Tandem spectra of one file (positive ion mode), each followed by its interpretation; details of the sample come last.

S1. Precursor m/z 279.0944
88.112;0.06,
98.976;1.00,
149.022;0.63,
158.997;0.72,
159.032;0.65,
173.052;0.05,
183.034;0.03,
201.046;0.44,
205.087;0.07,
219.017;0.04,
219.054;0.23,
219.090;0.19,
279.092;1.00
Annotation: Composition C18H16OP+; not identified further. Much of the strong signal is not assigned to this ion. Observed at 8.3 min.

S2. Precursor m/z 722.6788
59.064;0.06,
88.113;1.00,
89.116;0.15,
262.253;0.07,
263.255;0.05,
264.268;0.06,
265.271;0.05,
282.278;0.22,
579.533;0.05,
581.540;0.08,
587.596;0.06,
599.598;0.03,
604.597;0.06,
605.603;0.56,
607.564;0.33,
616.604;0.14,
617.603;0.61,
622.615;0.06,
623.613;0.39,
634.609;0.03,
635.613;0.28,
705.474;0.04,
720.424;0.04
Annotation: Tentative composition C49H88NO2+. This scan alone may not settle the call. Confidence 0.69. Observed at 8.3 min.
Peak formulas, by exact mass: 262.253 = C18H32N+; 264.268 = C18H34N+; 282.278 = C18H36NO+; 605.603 = C44H77+ loss of C5H11NO2; 616.604 = C41H78NO2+ loss of C8H10; 617.603 = C45H77+ loss of C4H11NO2; 623.613 = C44H79O+ loss of C5H9NO; 635.613 = C45H79O+ loss of C4H9NO

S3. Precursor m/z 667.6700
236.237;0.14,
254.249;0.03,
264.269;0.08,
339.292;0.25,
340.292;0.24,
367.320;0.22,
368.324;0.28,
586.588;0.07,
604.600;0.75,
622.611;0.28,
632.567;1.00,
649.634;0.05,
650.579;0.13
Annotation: Tentative composition C42H87N2O3+. Another ion of the same compound would help confirm this. Observed at 8.5 min.

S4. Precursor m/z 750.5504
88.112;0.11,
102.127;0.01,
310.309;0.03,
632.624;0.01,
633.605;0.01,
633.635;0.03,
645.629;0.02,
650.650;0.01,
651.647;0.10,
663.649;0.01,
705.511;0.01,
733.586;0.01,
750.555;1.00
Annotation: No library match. No confident formula. Small ions: 102.127 C6H16N+, 88.112 C5H14N+. Observed at 8.6 min.

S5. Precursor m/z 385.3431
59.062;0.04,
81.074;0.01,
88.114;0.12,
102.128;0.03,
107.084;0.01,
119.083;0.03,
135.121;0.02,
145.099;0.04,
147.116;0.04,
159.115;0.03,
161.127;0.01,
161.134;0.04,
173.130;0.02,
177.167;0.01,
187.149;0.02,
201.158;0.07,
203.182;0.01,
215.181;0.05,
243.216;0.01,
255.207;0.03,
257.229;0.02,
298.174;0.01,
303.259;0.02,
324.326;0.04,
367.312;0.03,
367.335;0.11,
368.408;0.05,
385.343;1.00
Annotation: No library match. No confident formula. Neutral losses: H2O to 367.335. Small ions: 102.128 C6H16N+. Observed at 8.9 min.

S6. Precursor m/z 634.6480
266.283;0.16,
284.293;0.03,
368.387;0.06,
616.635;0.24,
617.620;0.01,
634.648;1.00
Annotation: Tentative composition C42H84NO2+. Another ion of the same compound would help confirm this. Observed at 9.0 min.

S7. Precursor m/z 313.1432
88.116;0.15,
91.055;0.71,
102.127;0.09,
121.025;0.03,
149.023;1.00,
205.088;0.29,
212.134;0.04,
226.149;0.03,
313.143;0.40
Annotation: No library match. No confident formula. Small ions: 102.127 C6H16N+, 91.055 C7H7+. Observed at 9.5 min.

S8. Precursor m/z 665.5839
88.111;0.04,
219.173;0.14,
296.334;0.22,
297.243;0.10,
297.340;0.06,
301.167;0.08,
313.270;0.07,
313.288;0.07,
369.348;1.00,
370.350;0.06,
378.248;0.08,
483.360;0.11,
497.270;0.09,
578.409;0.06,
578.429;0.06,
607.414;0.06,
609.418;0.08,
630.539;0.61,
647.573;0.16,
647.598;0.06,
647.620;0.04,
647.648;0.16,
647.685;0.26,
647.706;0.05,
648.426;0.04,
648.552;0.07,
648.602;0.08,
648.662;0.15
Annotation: Tentative composition C45H77O3+. Observed at 9.6 min.

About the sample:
Species: Homo sapiens
Material: plasma
Clinical group: scleroderma, low risk of PAH
Treatment: rest
Method: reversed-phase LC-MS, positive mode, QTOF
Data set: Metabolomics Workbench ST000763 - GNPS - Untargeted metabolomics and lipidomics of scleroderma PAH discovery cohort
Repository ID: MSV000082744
